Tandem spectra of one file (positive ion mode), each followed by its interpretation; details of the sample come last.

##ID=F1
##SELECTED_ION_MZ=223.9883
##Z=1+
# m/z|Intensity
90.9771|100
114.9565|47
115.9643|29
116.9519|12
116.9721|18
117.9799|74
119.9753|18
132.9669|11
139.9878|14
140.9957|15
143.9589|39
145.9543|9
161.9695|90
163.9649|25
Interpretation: Reads as inorganic or metal-containing ion. (p = 0.80). Eluted at 7.4 min.

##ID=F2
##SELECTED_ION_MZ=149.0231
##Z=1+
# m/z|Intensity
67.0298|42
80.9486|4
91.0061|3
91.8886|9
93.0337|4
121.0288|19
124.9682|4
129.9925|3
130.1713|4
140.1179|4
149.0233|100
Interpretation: Ion formula C8H5O3+; adduct and structure open. This scan alone may not settle the call. Eluted at 7.5 min.

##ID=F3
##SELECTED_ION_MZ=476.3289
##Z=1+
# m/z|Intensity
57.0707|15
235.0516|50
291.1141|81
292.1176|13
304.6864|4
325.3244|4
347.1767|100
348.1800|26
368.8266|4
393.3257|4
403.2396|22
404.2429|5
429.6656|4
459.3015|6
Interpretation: [M+NH4]+ of C28H43O3P; best candidate, uncertain: bis(2,4-ditert-butylphenyl) hydrogen phosphite, CC(C)(C)c1ccc(OP(O)Oc2ccc(C(C)(C)C)cc2C(C)(C)C)c(C(C)(C)C)c1. Class: Benzene and substituted derivatives. (p = 0.58). Eluted at 7.5 min.
Ranked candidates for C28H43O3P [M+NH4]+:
58% bis(2,4-ditert-butylphenyl) hydrogen phosphite, CC(C)(C)c1ccc(OP(O)Oc2ccc(C(C)(C)C)cc2C(C)(C)C)c(C(C)(C)C)c1
42% something else
Peak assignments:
459.3015 C28H44O3P+ loss of NH3
403.2396 C24H36O3P+ loss of C4H11N
347.1767 C20H28O3P+
291.1141 C16H20O3P+
235.0516 C12H12O3P+
57.0707 C4H9+

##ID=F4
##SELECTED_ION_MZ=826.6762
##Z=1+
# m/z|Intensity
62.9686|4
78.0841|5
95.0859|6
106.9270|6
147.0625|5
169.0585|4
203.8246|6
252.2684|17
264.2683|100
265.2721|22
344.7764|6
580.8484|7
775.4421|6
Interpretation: C48H92NO9+; most likely C48H91NO9 as [M+H]+. No structure assigned. Class: Sphingolipids. This scan alone may not settle the call. (p = 0.90). Eluted at 7.5 min.
Peak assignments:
264.2683 C18H34N+
252.2684 C17H34N+
95.0859 C7H11+

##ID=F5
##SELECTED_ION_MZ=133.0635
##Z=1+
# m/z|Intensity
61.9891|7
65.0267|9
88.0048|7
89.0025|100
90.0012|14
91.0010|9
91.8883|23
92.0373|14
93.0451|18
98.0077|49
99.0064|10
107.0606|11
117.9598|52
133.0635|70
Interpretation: Unassigned. Eluted at 7.6 min.

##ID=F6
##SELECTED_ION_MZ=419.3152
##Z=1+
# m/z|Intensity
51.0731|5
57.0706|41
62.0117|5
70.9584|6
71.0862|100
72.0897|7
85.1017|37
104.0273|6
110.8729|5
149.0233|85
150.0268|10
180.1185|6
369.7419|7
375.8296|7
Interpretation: Formula candidates: C26H43O4+ 0.86. Top candidate: [M+H]+ of C26H42O4. Assuming C26H43O4+: fragments: 149.0233 C8H5O3+, 85.1017 C6H13+, 71.0862 C5H11+, 57.0706 C4H9+. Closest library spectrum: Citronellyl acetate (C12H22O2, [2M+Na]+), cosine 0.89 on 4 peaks; too weak to name it. Eluted at 7.6 min.

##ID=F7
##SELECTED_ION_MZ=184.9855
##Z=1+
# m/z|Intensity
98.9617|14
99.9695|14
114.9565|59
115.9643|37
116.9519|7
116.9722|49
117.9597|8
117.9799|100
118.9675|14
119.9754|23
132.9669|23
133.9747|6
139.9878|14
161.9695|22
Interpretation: Reads as inorganic or metal-containing ion. (p = 0.80). Eluted at 7.7 min.

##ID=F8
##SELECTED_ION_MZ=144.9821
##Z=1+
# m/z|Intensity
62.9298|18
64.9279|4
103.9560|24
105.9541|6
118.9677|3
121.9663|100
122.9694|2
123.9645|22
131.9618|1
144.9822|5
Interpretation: Reads as inorganic or metal-containing ion. (p = 0.80). Eluted at 7.9 min.

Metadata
Mass spectrometer: Q Exactive
Study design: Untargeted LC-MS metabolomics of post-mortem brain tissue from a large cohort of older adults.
Sample metadata: run type: blank
Data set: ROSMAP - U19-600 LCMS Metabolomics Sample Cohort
Tags: brain
